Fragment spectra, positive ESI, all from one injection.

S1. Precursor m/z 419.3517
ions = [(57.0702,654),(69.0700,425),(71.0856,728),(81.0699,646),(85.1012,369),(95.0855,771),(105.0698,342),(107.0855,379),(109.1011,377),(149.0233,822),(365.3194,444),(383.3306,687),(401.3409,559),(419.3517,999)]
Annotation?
Likely formula C27H46O3 ([M+H]+, ion C27H47O3+). Estimated probability 0.76. Elutes at 0.1 min.
Assigned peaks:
  57.0702 C4H9+
  69.0700 C5H9+
  71.0856 C5H11+
  81.0699 C6H9+
  85.1012 C6H13+
  95.0855 C7H11+
  105.0698 C8H9+
  107.0855 C8H11+
  109.1011 C8H13+
  365.3194 C27H41+ loss of 3 H2O
  383.3306 C27H43O+ loss of 2 H2O
  401.3409 C27H45O2+ loss of H2O
  419.3517 C27H47O3+ (precursor)
Structure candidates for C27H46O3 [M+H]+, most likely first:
  7alpha,25-dihydroxycholesterol, CC(CCCC(C)(C)O)C1CCC2C3C(O)C=C4CC(O)CCC4(C)C3CCC12C (0.25)
  CC(C)CCCC(C)C1CCC2C3CC(=O)C4CC(O)C(O)CC4(C)C3CCC12C (0.08)
  CC(C)CCCC(C)C1CCC2C3CC4OC45C(O)C(O)CCC5(C)C3CCC12C (0.07)
  CC(C)CCCC(C)C1CCC2C3C(O)C=C4CC(O)C(O)CC4(C)C3CCC12C (0.06)
  CC(C)CCCC(C)C1CCC2C3CC(=O)C4C(O)C(O)CCC4(C)C3CCC12C (0.05)
  not listed (0.49)

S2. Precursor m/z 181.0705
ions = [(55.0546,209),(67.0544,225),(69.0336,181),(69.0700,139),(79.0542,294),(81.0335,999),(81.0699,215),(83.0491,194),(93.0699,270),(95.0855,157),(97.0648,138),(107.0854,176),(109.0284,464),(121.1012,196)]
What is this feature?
Tentatively myo-Inositol, OC1C(O)C(O)C(O)C(O)C1O or a related isomer (C6H12O6, [M+H]+). Class: Organooxygen compounds. Estimated probability 0.64. Elutes at 0.1 min.
Assigned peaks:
  55.0546 C4H7+
  67.0544 C5H7+
  69.0336 C4H5O+
  69.0700 C5H9+
  81.0335 C5H5O+
  83.0491 C5H7O+ loss of CH6O5
  109.0284 C6H5O2+ loss of H8O4
Structure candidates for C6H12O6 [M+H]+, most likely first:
  myo-Inositol, OC1C(O)C(O)C(O)C(O)C1O (0.64)
  not listed (0.36)

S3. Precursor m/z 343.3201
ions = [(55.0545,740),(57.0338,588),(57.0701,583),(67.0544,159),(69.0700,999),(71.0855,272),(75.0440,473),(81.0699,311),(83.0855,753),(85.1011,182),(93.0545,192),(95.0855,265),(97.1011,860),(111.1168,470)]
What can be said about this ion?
Likely the lipid MG O-18:1 (C21H42O3, [M+H]+). Estimated probability 0.87. Elutes at 0.1 min.
Assigned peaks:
  55.0545 C4H7+
  57.0338 C3H5O+
  57.0701 C4H9+
  67.0544 C5H7+
  69.0700 C5H9+
  71.0855 C5H11+
  75.0440 C3H7O2+
  81.0699 C6H9+
  83.0855 C6H11+
  85.1011 C6H13+
  93.0545 C3H9O3+
  95.0855 C7H11+
  97.1011 C7H13+
  111.1168 C8H15+

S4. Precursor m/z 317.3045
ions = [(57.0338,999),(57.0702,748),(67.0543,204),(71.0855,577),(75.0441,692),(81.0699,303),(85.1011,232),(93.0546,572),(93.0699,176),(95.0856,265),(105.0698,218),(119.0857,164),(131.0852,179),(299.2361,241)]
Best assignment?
Likely the lipid MG O-16:0 (C19H40O3, [M+H]+). Estimated probability 0.87. Elutes at 0.1 min.
Assigned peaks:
  57.0338 C3H5O+
  57.0702 C4H9+
  67.0543 C5H7+
  71.0855 C5H11+
  75.0441 C3H7O2+
  81.0699 C6H9+
  85.1011 C6H13+
  93.0546 C3H9O3+
  93.0699 C7H9+
  95.0856 C7H11+

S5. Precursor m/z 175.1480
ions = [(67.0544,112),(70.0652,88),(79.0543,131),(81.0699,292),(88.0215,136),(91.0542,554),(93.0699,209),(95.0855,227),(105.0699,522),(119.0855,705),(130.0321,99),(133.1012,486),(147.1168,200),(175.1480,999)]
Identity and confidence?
Neutral losses: C2H4 to 147.1168, C3H6 to 133.1012, C4H8 to 119.0855. By mass alone: 147.1168 C11H15+, 133.1012 C10H13+, 119.0855 C9H11+, 105.0699 C8H9+, 95.0855 C7H11+, 93.0699 C7H9+, 91.0542 C7H7+, 81.0699 C6H9+, 79.0543 C6H7+, 67.0544 C5H7+. No formula scored well. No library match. Elutes at 0.1 min.

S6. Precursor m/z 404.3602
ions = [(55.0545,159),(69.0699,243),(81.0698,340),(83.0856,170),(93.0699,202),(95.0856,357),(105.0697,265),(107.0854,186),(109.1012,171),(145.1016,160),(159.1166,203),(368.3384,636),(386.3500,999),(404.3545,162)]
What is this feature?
Neutral losses: H2O to 386.3500, 2 H2O to 368.3384. By mass alone: 159.1166 C12H15+, 145.1016 C11H13+, 109.1012 C8H13+, 107.0854 C8H11+, 105.0697 C8H9+, 95.0856 C7H11+, 93.0699 C7H9+, 83.0856 C6H11+, 81.0698 C6H9+, 69.0699 C5H9+, 55.0545 C4H7+. No formula scored well. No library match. Elutes at 0.2 min.

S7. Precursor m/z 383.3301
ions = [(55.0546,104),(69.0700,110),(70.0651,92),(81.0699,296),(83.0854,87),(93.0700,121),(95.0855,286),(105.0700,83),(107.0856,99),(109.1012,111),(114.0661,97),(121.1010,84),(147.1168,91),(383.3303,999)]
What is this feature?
By mass alone: 147.1168 C11H15+, 121.1010 C9H13+, 114.0661 C4H8N3O+, 109.1012 C8H13+, 107.0856 C8H11+, 105.0700 C8H9+, 95.0855 C7H11+, 93.0700 C7H9+, 83.0854 C6H11+, 81.0699 C6H9+, 70.0651 C4H8N+, 69.0700 C5H9+, 55.0546 C4H7+. No formula scored well. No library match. Elutes at 0.6 min.

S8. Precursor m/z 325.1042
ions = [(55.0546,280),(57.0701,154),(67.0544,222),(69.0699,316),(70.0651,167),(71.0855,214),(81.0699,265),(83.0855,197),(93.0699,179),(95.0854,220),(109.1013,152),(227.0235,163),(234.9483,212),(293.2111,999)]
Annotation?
By mass alone: 109.1013 C8H13+, 95.0854 C7H11+, 93.0699 C7H9+, 83.0855 C6H11+, 81.0699 C6H9+, 71.0855 C5H11+, 70.0651 C4H8N+, 69.0699 C5H9+, 67.0544 C5H7+, 57.0701 C4H9+, 55.0546 C4H7+. No formula scored well. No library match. Elutes at 0.8 min.

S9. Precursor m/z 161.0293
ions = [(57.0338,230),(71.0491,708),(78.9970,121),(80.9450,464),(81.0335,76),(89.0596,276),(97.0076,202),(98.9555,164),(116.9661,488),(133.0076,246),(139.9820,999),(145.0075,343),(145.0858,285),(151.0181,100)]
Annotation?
No formula scored well. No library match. Elutes at 1.1 min.

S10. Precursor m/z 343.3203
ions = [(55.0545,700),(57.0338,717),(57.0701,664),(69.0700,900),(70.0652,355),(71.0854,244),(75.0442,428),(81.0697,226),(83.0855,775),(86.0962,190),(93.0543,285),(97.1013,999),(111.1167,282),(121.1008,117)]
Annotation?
By mass alone: 121.1008 C9H13+, 111.1167 C8H15+, 97.1013 C7H13+, 93.0543 C3H9O3+, 86.0962 C5H12N+, 83.0855 C6H11+, 81.0697 C6H9+, 75.0442 C3H7O2+, 71.0854 C5H11+, 70.0652 C4H8N+, 69.0700 C5H9+, 57.0701 C4H9+, 57.0338 C3H5O+, 55.0545 C4H7+. No formula scored well. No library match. Elutes at 1.2 min.

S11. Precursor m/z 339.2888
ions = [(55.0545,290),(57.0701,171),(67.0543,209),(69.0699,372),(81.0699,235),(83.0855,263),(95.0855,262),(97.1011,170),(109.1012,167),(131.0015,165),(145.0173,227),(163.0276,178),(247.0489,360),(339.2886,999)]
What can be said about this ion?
By mass alone: 109.1012 C8H13+, 97.1011 C7H13+, 95.0855 C7H11+, 83.0855 C6H11+, 81.0699 C6H9+, 69.0699 C5H9+, 67.0543 C5H7+, 57.0701 C4H9+, 55.0545 C4H7+. No formula scored well. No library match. Elutes at 1.3 min.

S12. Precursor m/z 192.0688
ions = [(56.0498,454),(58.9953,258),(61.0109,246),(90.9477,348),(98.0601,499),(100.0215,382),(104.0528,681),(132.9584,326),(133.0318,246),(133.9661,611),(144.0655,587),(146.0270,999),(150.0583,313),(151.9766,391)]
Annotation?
Likely N-acetyl-dl-methionine, CSCCC(NC(C)=O)C(=O)O (C7H13NO3S, [M+H]+). Class: Carboxylic acids and derivatives. Estimated probability 0.83. Elutes at 1.4 min.
Assigned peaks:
  56.0498 C3H6N+
  58.9953 C2H3S+
  61.0109 C2H5S+
  98.0601 C5H8NO+ loss of C2H6O2S
  100.0215 C4H6NS+ loss of C3H8O3
  104.0528 C4H10NS+ loss of C3H4O3
  133.0318 C5H9O2S+ (*C(CCSC)C(=O)O)
  144.0655 C6H10NO3+ loss of CH4S
  146.0270 C5H8NO2S+ loss of C2H6O
  150.0583 C5H12NO2S+ loss of C2H2O
Structure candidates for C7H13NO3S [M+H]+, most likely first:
  N-acetyl-dl-methionine, CSCCC(NC(C)=O)C(=O)O (0.83)
  not listed (0.17)

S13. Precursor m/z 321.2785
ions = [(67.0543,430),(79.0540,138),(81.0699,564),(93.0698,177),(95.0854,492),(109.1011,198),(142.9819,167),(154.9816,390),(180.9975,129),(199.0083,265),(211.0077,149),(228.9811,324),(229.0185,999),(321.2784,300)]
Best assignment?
By mass alone: 109.1011 C8H13+, 95.0854 C7H11+, 93.0698 C7H9+, 81.0699 C6H9+, 79.0540 C6H7+, 67.0543 C5H7+. No formula scored well. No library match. Elutes at 1.4 min.

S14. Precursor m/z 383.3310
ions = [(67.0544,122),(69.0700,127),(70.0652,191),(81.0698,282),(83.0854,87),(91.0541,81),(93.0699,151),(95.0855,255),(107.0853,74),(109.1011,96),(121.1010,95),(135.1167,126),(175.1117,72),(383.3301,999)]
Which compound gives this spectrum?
By mass alone: 135.1167 C10H15+, 121.1010 C9H13+, 109.1011 C8H13+, 107.0853 C8H11+, 95.0855 C7H11+, 93.0699 C7H9+, 91.0541 C7H7+, 83.0854 C6H11+, 81.0698 C6H9+, 70.0652 C4H8N+, 69.0700 C5H9+, 67.0544 C5H7+. No formula scored well. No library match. Elutes at 1.5 min.

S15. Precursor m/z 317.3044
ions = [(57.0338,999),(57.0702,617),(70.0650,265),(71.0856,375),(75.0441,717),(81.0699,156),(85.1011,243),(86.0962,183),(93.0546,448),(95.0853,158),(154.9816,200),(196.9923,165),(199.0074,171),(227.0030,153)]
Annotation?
By mass alone: 95.0853 C7H11+, 93.0546 C3H9O3+, 86.0962 C5H12N+, 85.1011 C6H13+, 81.0699 C6H9+, 75.0441 C3H7O2+, 71.0856 C5H11+, 70.0650 C4H8N+, 57.0702 C4H9+, 57.0338 C3H5O+. No formula scored well. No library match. Elutes at 1.5 min.

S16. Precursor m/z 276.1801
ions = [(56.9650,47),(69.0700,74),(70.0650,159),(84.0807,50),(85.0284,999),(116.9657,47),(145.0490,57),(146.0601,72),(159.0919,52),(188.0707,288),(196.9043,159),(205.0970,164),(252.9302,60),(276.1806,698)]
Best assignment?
A weak lead: CAR 6:0;O, C13H25NO5, [M+H]+. This scan alone may not settle the call. Estimated probability 0.51. Elutes at 1.5 min.
Assigned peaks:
  69.0700 C5H9+
  70.0650 C4H8N+
  84.0807 C5H10N+
  85.0284 C4H5O2+
  145.0490 C6H9O4+
  146.0601 C9H8NO+
  276.1806 C13H26NO5+ (precursor)

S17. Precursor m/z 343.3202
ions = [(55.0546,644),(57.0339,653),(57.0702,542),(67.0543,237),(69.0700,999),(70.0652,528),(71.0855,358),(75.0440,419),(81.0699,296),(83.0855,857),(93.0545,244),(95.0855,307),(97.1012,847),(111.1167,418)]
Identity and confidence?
By mass alone: 111.1167 C8H15+, 97.1012 C7H13+, 95.0855 C7H11+, 93.0545 C3H9O3+, 83.0855 C6H11+, 81.0699 C6H9+, 75.0440 C3H7O2+, 71.0855 C5H11+, 70.0652 C4H8N+, 69.0700 C5H9+, 67.0543 C5H7+, 57.0702 C4H9+, 57.0339 C3H5O+, 55.0546 C4H7+. No formula scored well. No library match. Elutes at 1.6 min.

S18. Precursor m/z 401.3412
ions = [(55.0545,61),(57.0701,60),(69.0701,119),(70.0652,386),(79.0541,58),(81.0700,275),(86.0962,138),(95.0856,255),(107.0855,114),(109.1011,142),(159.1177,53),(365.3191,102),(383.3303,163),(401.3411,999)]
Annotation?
Neutral losses: H2O to 383.3303. By mass alone: 109.1011 C8H13+, 107.0855 C8H11+, 95.0856 C7H11+, 86.0962 C5H12N+, 81.0700 C6H9+, 79.0541 C6H7+, 70.0652 C4H8N+, 69.0701 C5H9+, 57.0701 C4H9+, 55.0545 C4H7+. No formula scored well. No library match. Elutes at 1.6 min.

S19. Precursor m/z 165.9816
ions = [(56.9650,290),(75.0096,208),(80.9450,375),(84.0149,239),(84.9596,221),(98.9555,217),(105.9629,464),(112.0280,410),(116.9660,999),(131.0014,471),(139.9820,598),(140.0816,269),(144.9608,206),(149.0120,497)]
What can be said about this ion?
No formula scored well. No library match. Elutes at 1.8 min.

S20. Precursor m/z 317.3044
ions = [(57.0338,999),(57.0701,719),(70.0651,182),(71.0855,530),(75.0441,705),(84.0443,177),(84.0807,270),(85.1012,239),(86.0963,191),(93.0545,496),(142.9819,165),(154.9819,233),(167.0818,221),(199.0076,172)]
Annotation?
By mass alone: 93.0545 C3H9O3+, 86.0963 C5H12N+, 85.1012 C6H13+, 84.0807 C5H10N+, 84.0443 C4H6NO+, 75.0441 C3H7O2+, 71.0855 C5H11+, 70.0651 C4H8N+, 57.0701 C4H9+, 57.0338 C3H5O+. No formula scored well. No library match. Elutes at 1.9 min.

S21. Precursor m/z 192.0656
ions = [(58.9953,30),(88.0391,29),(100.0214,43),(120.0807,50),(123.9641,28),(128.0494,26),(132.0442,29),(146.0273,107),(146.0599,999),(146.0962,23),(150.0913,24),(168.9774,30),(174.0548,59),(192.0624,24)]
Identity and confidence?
Tentatively 5-hydroxyindole-3-acetic acid, O=C(O)Cc1c[nH]c2ccc(O)cc12 or a related isomer (C10H9NO3, [M+H]+). Estimated probability 0.70. Elutes at 2.3 min.
Assigned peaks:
  120.0807 C8H10N+ loss of C2O3
  146.0599 C9H8NO+ loss of CH2O2
  174.0548 C10H8NO2+ loss of H2O
Structure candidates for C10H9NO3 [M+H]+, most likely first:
  5-hydroxyindole-3-acetic acid, O=C(O)Cc1c[nH]c2ccc(O)cc12 (0.36)
  (2-oxo-2,3-dihydro-1H-indol-3-yl)acetic acid, O=C(O)CC1C(O)=Nc2ccccc21 (0.07)
  not listed (0.57)

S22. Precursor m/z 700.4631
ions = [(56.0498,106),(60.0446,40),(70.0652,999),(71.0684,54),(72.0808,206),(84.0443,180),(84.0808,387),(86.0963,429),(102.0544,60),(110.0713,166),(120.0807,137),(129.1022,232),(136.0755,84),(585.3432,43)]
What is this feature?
By mass alone: 136.0755 C8H10NO+, 129.1022 C6H13N2O+, 120.0807 C8H10N+, 110.0713 C5H8N3+, 102.0544 C4H8NO2+, 86.0963 C5H12N+, 84.0808 C5H10N+, 84.0443 C4H6NO+, 72.0808 C4H10N+, 70.0652 C4H8N+, 56.0498 C3H6N+. Formula candidates: C38H62N5O7+ 0.12. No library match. Elutes at 2.4 min.

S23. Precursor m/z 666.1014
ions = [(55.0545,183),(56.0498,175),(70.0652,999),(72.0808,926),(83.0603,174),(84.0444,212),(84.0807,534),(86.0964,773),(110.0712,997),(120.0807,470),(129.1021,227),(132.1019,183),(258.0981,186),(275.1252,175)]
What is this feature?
By mass alone: 132.1019 C6H14NO2+, 129.1021 C6H13N2O+, 120.0807 C8H10N+, 110.0712 C5H8N3+, 86.0964 C5H12N+, 84.0807 C5H10N+, 84.0444 C4H6NO+, 83.0603 C4H7N2+, 72.0808 C4H10N+, 70.0652 C4H8N+, 56.0498 C3H6N+, 55.0545 C4H7+. No formula scored well. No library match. Elutes at 2.4 min.

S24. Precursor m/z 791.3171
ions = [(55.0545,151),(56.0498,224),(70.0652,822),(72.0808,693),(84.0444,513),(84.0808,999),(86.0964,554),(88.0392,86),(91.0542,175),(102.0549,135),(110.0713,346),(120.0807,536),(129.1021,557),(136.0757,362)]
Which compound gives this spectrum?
By mass alone: 136.0757 C8H10NO+, 129.1021 C6H13N2O+, 120.0807 C8H10N+, 110.0713 C5H8N3+, 102.0549 C4H8NO2+, 91.0542 C7H7+, 88.0392 C3H6NO2+, 86.0964 C5H12N+, 84.0808 C5H10N+, 84.0444 C4H6NO+, 72.0808 C4H10N+, 70.0652 C4H8N+, 56.0498 C3H6N+, 55.0545 C4H7+. No formula scored well. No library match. Elutes at 2.4 min.

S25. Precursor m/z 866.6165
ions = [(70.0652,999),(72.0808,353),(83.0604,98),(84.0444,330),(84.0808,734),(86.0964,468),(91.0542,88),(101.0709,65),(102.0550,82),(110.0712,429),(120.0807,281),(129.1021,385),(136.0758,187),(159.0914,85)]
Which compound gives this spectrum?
By mass alone: 159.0914 C10H11N2+, 136.0758 C8H10NO+, 129.1021 C6H13N2O+, 120.0807 C8H10N+, 110.0712 C5H8N3+, 102.0550 C4H8NO2+, 101.0709 C4H9N2O+, 91.0542 C7H7+, 86.0964 C5H12N+, 84.0808 C5H10N+, 84.0444 C4H6NO+, 83.0604 C4H7N2+, 72.0808 C4H10N+, 70.0652 C4H8N+. No formula scored well. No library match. Elutes at 2.4 min.

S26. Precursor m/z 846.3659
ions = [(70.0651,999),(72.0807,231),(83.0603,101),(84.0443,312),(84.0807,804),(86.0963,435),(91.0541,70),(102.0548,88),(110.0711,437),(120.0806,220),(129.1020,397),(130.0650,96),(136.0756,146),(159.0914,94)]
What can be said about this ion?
By mass alone: 159.0914 C10H11N2+, 136.0756 C8H10NO+, 130.0650 C9H8N+, 129.1020 C6H13N2O+, 120.0806 C8H10N+, 110.0711 C5H8N3+, 102.0548 C4H8NO2+, 91.0541 C7H7+, 86.0963 C5H12N+, 84.0807 C5H10N+, 84.0443 C4H6NO+, 83.0603 C4H7N2+, 72.0807 C4H10N+, 70.0651 C4H8N+. No formula scored well. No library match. Elutes at 2.4 min.

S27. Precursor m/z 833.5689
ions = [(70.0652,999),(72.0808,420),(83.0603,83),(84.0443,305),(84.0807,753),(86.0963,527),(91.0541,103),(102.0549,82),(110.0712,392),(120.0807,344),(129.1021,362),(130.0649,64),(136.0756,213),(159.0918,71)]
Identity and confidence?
By mass alone: 159.0918 C10H11N2+, 136.0756 C8H10NO+, 130.0649 C9H8N+, 129.1021 C6H13N2O+, 120.0807 C8H10N+, 110.0712 C5H8N3+, 102.0549 C4H8NO2+, 91.0541 C7H7+, 86.0963 C5H12N+, 84.0807 C5H10N+, 84.0443 C4H6NO+, 83.0603 C4H7N2+, 72.0808 C4H10N+, 70.0652 C4H8N+. No formula scored well. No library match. Elutes at 2.4 min.

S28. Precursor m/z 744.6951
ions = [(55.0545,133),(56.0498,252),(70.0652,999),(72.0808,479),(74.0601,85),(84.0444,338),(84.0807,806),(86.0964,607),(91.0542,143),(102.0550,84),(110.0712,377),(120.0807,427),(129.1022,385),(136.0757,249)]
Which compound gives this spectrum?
By mass alone: 136.0757 C8H10NO+, 129.1022 C6H13N2O+, 120.0807 C8H10N+, 110.0712 C5H8N3+, 102.0550 C4H8NO2+, 91.0542 C7H7+, 86.0964 C5H12N+, 84.0807 C5H10N+, 84.0444 C4H6NO+, 74.0601 C3H8NO+, 72.0808 C4H10N+, 70.0652 C4H8N+, 56.0498 C3H6N+, 55.0545 C4H7+. No formula scored well. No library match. Elutes at 2.4 min.

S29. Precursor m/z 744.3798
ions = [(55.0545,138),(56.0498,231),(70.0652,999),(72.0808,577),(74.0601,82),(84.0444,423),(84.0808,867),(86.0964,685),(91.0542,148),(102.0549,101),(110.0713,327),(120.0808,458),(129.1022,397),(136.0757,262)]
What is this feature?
By mass alone: 136.0757 C8H10NO+, 129.1022 C6H13N2O+, 120.0808 C8H10N+, 110.0713 C5H8N3+, 102.0549 C4H8NO2+, 91.0542 C7H7+, 86.0964 C5H12N+, 84.0808 C5H10N+, 84.0444 C4H6NO+, 74.0601 C3H8NO+, 72.0808 C4H10N+, 70.0652 C4H8N+, 56.0498 C3H6N+, 55.0545 C4H7+. No formula scored well. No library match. Elutes at 2.5 min.

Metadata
Source: Mus musculus
Instrument: Q Exactive
Study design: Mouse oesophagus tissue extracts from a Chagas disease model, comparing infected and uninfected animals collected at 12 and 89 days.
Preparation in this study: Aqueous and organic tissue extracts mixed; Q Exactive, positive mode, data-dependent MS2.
Material: oesophagus tissue
Extract: aqueous and organic extracts mixed
Method: Q Exactive, positive mode, ddMS2
Project: Mice GIMap Oesophagus Positive
Repository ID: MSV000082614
